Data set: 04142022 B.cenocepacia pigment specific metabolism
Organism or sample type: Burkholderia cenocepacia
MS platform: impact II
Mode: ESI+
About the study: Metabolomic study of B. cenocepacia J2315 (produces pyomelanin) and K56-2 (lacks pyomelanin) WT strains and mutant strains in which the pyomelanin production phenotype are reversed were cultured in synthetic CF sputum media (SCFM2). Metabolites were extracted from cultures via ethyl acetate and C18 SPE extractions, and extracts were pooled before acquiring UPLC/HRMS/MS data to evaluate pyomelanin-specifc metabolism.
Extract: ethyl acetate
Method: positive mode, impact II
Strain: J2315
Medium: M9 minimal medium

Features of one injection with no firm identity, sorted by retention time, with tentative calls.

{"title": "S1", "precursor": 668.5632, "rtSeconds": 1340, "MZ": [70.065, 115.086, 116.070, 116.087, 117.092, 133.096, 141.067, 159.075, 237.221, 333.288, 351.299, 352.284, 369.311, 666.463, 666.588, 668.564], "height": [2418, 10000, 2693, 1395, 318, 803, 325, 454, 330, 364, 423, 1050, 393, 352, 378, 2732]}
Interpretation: C39H75N2O6+; most likely C39H74N2O6 as [M+H]+. No structure assigned. Likely class: Carboxylic acids and derivatives. What was isolated is the M+1 isotope of that ion.

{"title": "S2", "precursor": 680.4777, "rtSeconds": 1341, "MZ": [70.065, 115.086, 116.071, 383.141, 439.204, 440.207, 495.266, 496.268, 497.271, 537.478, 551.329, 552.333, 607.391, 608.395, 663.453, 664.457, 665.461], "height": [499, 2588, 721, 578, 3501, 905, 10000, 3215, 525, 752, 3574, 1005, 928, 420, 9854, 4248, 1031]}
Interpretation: Likely Tris(2,4-di-tert-butylphenyl)phosphate, CC(C)(C)c1ccc(OP(=O)(Oc2ccc(C(C)(C)C)cc2C(C)(C)C)Oc2ccc(C(C)(C)C)cc2C(C)(C)C)c(C(C)(C)C)c1 (C42H63O4P, [M+NH4]+). Likely class: Organic phosphoric acids and derivatives.
Fragment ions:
383.141: C22H24O4P+
439.204: C26H32O4P+
495.266: C30H40O4P+
551.329: C34H48O4P+
607.391: C38H56O4P+
663.453: C42H64O4P+
Structure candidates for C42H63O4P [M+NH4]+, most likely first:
Tris(2,4-di-tert-butylphenyl)phosphate, CC(C)(C)c1ccc(OP(=O)(Oc2ccc(C(C)(C)C)cc2C(C)(C)C)Oc2ccc(C(C)(C)C)cc2C(C)(C)C)c(C(C)(C)C)c1: 78%
not listed: 22%

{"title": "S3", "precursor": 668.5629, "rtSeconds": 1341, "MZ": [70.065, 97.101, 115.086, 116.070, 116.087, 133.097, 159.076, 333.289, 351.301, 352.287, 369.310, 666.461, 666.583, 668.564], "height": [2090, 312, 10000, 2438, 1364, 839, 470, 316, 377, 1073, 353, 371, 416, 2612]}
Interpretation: C39H75N2O6+; most likely C39H74N2O6 as [M+H]+. No structure assigned. Likely class: Carboxylic acids and derivatives. What was isolated is the M+1 isotope of that ion.

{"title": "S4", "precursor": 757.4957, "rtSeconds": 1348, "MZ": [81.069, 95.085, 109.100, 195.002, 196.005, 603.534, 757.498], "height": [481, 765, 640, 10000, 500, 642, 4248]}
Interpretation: C39H75NaO10P+; most likely C39H75O10P as [M+Na]+. No structure assigned. Likely class: Glycerophospholipids.
Fragment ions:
81.069: C6H9+
95.085: C7H11+
109.100: C8H13+
195.002: C3H9NaO6P+
603.534: C37H72NaO4+
757.498: C39H75NaO10P+ (precursor)

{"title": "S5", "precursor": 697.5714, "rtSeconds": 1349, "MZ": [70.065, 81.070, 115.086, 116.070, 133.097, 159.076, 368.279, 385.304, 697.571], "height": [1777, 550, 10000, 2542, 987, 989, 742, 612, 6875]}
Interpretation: C40H77N2O7+; most likely C40H76N2O7 as [M+H]+. No structure assigned. Likely class: Carboxylic acids and derivatives. This scan alone may not settle the call.
Fragment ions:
70.065: C4H8N+
81.070: C6H9+
115.086: C5H11N2O+
116.070: C5H10NO2+
133.097: C5H13N2O2+
159.076: C6H11N2O3+
368.279: C21H38NO4+
385.304: C21H41N2O4+
697.571: C40H77N2O7+ (precursor)

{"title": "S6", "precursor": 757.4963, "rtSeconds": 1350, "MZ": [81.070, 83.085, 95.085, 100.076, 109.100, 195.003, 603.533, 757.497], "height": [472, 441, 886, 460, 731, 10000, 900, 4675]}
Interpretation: C39H75NaO10P+; most likely C39H75O10P as [M+Na]+. No structure assigned. Likely class: Glycerophospholipids.
Fragment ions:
81.070: C6H9+
83.085: C6H11+
95.085: C7H11+
109.100: C8H13+
195.003: C3H9NaO6P+
603.533: C37H72NaO4+
757.497: C39H75NaO10P+ (precursor)

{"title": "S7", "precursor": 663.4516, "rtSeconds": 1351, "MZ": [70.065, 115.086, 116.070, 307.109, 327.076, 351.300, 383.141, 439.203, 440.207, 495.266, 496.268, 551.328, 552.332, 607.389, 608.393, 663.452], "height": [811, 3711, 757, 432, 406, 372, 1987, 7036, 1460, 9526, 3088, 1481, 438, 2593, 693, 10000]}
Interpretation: Likely Tris(2,4-di-tert-butylphenyl)phosphate, CC(C)(C)c1ccc(OP(=O)(Oc2ccc(C(C)(C)C)cc2C(C)(C)C)Oc2ccc(C(C)(C)C)cc2C(C)(C)C)c(C(C)(C)C)c1 (C42H63O4P, [M+H]+). Likely class: Organic phosphoric acids and derivatives.
Fragment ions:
327.076: C18H16O4P+
383.141: C22H24O4P+
439.203: C26H32O4P+
495.266: C30H40O4P+
551.328: C34H48O4P+
607.389: C38H56O4P+
663.452: C42H64O4P+ (precursor)
Structure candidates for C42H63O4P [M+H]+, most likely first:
Tris(2,4-di-tert-butylphenyl)phosphate, CC(C)(C)c1ccc(OP(=O)(Oc2ccc(C(C)(C)C)cc2C(C)(C)C)Oc2ccc(C(C)(C)C)cc2C(C)(C)C)c(C(C)(C)C)c1: 81%
not listed: 19%

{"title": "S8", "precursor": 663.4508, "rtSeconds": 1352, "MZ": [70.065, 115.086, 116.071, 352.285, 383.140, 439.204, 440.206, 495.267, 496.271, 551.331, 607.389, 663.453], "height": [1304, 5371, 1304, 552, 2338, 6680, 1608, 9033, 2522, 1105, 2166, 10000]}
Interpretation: Losses from the precursor: C4H8 to 607.389. By mass alone: 116.071 C5H10NO2+, 115.086 C5H11N2O+, 70.065 C4H8N+.

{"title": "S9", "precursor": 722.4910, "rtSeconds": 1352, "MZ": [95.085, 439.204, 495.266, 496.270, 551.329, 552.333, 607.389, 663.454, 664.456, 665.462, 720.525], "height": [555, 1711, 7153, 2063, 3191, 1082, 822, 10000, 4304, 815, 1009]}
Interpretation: Best ion formula, uncertain: C44H69NO5P+.
Fragment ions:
95.085: C7H11+
439.204: C26H32O4P+
495.266: C30H40O4P+
551.329: C34H48O4P+
607.389: C38H56O4P+
663.454: C42H64O4P+

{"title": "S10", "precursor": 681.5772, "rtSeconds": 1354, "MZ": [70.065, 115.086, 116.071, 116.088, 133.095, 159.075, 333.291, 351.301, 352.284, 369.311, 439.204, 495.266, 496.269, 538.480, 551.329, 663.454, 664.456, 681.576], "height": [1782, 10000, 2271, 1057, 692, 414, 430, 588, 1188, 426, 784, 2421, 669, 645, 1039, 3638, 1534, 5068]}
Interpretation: C40H77N2O6+; most likely C40H76N2O6 as [M+H]+. No structure assigned. Likely class: Carboxylic acids and derivatives.
Fragment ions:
70.065: C4H8N+
115.086: C5H11N2O+
116.071: C5H10NO2+
159.075: C6H11N2O3+
333.291: C21H37N2O+
351.301: C21H39N2O2+
352.284: C21H38NO3+
369.311: C21H41N2O3+
538.480: C33H64NO4+
681.576: C40H77N2O6+ (precursor)
Structure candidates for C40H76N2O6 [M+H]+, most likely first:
CCCCCCCCCCCCCC(CC(=O)NC(CCCN)C(=O)O)OC(=O)CC(O)CCCCCCCC1CC1CCCCCC: 44%
CCCCCCCCCCCCCC(CC(=O)NC(CCCN)C(=O)O)OC(=O)C(O)CCCCCCCCC1CC1CCCCCC: 25%
not listed: 31%

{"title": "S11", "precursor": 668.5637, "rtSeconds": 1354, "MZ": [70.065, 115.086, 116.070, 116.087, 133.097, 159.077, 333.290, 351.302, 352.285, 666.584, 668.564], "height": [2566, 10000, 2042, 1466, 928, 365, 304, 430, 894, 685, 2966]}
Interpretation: C39H75N2O6+; most likely C39H74N2O6 as [M+H]+. No structure assigned. Likely class: Carboxylic acids and derivatives. What was isolated is the M+1 isotope of that ion.

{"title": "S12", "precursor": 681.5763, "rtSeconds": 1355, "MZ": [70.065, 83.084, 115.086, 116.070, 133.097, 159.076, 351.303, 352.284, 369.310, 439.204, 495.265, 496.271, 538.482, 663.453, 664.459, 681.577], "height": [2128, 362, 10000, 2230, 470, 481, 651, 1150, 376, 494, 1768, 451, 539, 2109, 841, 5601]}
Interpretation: C40H77N2O6+; most likely C40H76N2O6 as [M+H]+. No structure assigned. Likely class: Carboxylic acids and derivatives.
Fragment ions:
70.065: C4H8N+
115.086: C5H11N2O+
116.070: C5H10NO2+
133.097: C5H13N2O2+
159.076: C6H11N2O3+
352.284: C21H38NO3+
538.482: C33H64NO4+
681.577: C40H77N2O6+ (precursor)
Structure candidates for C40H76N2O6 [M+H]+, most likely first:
CCCCCCCCCCCCCC(CC(=O)NC(CCCN)C(=O)O)OC(=O)CC(O)CCCCCCCC1CC1CCCCCC: 44%
CCCCCCCCCCCCCC(CC(=O)NC(CCCN)C(=O)O)OC(=O)C(O)CCCCCCCCC1CC1CCCCCC: 25%
not listed: 31%

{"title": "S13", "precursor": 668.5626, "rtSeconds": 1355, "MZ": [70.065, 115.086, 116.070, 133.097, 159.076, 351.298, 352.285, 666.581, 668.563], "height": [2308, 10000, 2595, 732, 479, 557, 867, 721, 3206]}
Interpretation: C39H75N2O6+; most likely C39H74N2O6 as [M+H]+. No structure assigned. Likely class: Carboxylic acids and derivatives. What was isolated is the M+1 isotope of that ion.

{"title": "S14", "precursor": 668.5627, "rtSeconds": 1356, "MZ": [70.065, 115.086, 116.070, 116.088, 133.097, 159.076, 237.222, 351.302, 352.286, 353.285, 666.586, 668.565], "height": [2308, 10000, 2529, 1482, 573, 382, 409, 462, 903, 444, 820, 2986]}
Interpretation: C39H75N2O6+; most likely C39H74N2O6 as [M+H]+. No structure assigned. Likely class: Carboxylic acids and derivatives. What was isolated is the M+1 isotope of that ion.

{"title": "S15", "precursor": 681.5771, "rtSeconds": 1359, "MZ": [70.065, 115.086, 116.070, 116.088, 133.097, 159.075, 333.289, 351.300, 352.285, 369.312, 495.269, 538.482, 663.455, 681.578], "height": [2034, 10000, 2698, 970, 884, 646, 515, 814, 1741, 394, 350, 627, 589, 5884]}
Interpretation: [M+H]+ of C40H76N2O6; a weak lead is CCCCCCCCCCCCCC(CC(=O)NC(CCCN)C(=O)O)OC(=O)CC(O)CCCCCCCC1CC1CCCCCC or something close to it. Likely class: Carboxylic acids and derivatives.
Fragment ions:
70.065: C4H8N+
115.086: C5H11N2O+
116.070: C5H10NO2+
133.097: C5H13N2O2+
159.075: C6H11N2O3+
333.289: C21H37N2O+
351.300: C21H39N2O2+
352.285: C21H38NO3+
538.482: C33H64NO4+
681.578: C40H77N2O6+ (precursor)
Structure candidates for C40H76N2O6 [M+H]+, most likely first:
CCCCCCCCCCCCCC(CC(=O)NC(CCCN)C(=O)O)OC(=O)C(O)CCCCCCCCC1CC1CCCCCC: 30%
CCCCCCCCCCCCCC(CC(=O)NC(CCCN)C(=O)O)OC(=O)CC(O)CCCCCCCC1CC1CCCCCC: 30%
not listed: 40%
